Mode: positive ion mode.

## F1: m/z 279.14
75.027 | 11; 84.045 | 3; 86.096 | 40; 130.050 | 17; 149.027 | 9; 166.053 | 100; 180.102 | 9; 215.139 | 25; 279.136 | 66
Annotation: No annotation. It comes off at 0.9 min.

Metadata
Source given for the study: environmental samples
MS platform: Q Exactive
Preparation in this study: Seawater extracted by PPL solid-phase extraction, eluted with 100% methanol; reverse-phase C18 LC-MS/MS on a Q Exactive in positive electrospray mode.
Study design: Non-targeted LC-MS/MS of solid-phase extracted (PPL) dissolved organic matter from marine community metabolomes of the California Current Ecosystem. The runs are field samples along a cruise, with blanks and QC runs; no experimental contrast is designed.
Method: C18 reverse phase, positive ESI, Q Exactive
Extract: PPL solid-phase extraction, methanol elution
Latitude and longitude as deposited: 34.85 N, 121.41 W
Material: seawater dissolved organic matter
Title: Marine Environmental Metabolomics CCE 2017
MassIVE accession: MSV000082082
